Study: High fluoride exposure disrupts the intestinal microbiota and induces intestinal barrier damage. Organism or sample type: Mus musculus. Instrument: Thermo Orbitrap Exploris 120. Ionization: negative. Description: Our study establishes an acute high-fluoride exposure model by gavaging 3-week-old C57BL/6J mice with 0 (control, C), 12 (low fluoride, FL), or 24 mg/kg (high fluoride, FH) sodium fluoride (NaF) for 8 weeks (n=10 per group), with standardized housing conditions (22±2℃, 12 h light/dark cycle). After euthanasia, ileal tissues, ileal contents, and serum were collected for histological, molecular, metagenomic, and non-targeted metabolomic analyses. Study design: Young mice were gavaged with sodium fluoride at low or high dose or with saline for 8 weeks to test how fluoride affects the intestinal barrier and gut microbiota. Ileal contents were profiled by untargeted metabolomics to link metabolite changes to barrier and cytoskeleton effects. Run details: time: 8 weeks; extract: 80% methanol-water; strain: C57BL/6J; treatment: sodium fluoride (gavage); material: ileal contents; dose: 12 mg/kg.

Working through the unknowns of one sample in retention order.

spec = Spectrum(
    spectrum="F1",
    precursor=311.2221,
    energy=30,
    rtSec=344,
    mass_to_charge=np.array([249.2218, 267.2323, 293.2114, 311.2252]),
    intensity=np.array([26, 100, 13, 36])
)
A weak lead: FA 18:2;O2, C18H32O4, [M-H]-. Estimated probability 0.66.
Annotated peaks: 311.2252: C18H31O4- precursor | 293.2114: C18H29O3- | 267.2323: C17H31O2- | 249.2218: C17H29O-

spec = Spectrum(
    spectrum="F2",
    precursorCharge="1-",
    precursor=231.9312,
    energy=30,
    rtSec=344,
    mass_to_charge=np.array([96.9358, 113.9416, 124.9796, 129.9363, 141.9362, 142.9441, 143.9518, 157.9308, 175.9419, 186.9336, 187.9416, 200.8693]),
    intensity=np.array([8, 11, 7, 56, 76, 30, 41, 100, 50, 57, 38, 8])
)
Likely inorganic or metal-containing ion. Estimated probability 0.80.

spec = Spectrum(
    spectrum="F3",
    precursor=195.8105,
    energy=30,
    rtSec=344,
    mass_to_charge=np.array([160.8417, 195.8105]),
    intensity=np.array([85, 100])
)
Likely inorganic or metal-containing ion. This scan alone may not settle the call. Estimated probability 0.71.

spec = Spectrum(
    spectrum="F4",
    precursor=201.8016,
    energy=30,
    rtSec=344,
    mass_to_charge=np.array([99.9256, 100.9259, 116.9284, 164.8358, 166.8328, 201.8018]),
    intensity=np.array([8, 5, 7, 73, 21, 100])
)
Likely inorganic or metal-containing ion. Estimated probability 0.80.

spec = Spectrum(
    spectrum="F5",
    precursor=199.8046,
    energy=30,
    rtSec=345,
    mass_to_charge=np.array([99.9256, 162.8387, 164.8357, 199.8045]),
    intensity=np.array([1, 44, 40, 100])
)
Likely inorganic or metal-containing ion. This scan alone may not settle the call. Estimated probability 0.78.

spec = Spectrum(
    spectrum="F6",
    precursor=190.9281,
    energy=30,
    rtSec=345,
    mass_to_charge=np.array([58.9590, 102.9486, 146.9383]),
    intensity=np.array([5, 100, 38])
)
Likely inorganic or metal-containing ion. Estimated probability 0.80.

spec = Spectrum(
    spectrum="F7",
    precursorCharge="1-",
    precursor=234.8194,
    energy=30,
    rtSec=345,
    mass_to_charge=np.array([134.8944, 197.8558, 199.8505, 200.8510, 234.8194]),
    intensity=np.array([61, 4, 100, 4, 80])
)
Likely inorganic or metal-containing ion. Estimated probability 0.80.

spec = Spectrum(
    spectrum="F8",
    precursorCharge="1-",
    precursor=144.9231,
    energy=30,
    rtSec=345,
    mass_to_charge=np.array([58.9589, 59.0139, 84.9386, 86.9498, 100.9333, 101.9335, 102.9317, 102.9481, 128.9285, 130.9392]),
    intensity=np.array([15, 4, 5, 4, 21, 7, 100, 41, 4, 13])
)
Likely inorganic or metal-containing ion. Estimated probability 0.80.

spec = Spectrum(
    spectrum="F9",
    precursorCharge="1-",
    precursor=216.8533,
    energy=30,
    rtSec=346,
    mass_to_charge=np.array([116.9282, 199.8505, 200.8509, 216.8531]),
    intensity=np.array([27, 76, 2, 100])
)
Likely inorganic or metal-containing ion. Estimated probability 0.80.

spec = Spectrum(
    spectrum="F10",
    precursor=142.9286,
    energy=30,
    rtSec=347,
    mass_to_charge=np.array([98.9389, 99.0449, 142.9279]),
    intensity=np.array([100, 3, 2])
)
Likely inorganic or metal-containing ion. Estimated probability 0.80.

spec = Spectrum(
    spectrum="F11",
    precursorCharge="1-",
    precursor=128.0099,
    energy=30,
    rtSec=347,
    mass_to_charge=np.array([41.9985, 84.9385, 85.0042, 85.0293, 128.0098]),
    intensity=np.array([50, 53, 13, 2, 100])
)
Composition C3H2N3O3-; not identified further. Estimated probability 1.00.
Annotated peaks: 128.0098: C3H2N3O3- precursor | 85.0042: C2HN2O2- | 41.9985: CNO-

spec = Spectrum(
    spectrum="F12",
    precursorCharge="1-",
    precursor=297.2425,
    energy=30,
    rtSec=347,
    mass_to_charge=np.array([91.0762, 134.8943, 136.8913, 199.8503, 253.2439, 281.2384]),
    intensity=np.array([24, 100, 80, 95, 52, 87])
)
Composition C18H33O3-; not identified further. This scan alone may not settle the call. Much of the strong signal is not assigned to this ion.

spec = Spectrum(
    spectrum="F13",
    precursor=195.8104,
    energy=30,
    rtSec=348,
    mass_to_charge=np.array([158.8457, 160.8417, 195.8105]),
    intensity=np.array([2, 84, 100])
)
Likely inorganic or metal-containing ion. This scan alone may not settle the call. Estimated probability 0.75.

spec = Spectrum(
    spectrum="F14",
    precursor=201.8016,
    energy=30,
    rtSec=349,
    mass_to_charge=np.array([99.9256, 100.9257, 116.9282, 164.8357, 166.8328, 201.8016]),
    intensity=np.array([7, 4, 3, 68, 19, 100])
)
Likely inorganic or metal-containing ion. Estimated probability 0.80.

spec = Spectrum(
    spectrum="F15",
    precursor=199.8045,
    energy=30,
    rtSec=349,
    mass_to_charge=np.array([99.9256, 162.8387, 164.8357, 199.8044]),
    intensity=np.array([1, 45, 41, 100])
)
Likely inorganic or metal-containing ion. This scan alone may not settle the call. Estimated probability 0.78.

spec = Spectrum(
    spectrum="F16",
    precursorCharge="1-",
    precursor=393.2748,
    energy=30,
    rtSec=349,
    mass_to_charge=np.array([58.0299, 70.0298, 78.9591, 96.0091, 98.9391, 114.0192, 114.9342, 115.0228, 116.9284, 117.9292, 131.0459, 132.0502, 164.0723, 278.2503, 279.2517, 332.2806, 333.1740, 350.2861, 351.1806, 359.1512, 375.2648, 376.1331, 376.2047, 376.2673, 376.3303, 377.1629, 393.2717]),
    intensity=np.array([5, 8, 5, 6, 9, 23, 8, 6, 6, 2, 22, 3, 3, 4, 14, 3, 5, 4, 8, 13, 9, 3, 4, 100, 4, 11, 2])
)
C22H37N2O4-; most likely C22H38N2O4 as [M-H]-. No structure assigned. Much of the strong signal is not assigned to this ion.

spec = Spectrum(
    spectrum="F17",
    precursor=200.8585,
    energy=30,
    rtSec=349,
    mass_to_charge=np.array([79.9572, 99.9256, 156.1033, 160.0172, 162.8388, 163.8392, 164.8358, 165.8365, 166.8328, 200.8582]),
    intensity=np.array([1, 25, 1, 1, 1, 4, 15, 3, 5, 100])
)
Likely inorganic or metal-containing ion. Estimated probability 0.80.

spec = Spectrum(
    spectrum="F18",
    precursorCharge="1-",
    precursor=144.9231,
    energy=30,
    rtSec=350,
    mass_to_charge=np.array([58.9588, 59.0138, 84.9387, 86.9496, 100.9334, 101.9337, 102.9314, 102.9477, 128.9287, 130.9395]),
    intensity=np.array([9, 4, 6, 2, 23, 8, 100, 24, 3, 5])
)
Likely inorganic or metal-containing ion. Estimated probability 0.80.

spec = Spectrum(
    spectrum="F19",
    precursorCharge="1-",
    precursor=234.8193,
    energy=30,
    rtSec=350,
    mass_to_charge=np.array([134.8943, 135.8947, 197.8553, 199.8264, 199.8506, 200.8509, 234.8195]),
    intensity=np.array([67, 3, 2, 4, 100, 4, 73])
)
Likely inorganic or metal-containing ion. Estimated probability 0.80.
